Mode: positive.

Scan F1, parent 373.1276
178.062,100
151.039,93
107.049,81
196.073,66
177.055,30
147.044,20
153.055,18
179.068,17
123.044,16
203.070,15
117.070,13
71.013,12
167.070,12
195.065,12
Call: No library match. Formula: undetermined. Small ions: 117.070 C9H9+, 71.013 C3H3O2+. RT 194 s.

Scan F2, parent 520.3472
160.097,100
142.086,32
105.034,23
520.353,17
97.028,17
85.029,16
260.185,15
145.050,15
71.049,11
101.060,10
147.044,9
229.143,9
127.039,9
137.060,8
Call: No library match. Tentative formulas, best first: C26H50NO9+, score 0.88. If right, neutral C26H49NO9, [M+H]+. Small ions: 160.097 C7H14NO3+, 85.029 C4H5O2+, 71.049 C4H7O+. RT 194 s.

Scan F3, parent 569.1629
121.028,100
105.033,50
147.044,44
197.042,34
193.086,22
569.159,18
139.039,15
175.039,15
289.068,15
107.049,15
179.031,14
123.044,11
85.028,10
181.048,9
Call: Best ion formula, uncertain: C29H29O12+. Another ion of the same compound would help confirm this. RT 194 s.

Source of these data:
Organism or sample type: Mus musculus
Acquired on: Q Exactive
Material: feces
Method: C18 UHPLC, Q Exactive, positive mode
Strain: C57BL/6N
Dataset: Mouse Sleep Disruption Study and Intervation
Keywords: Sleep Disruption
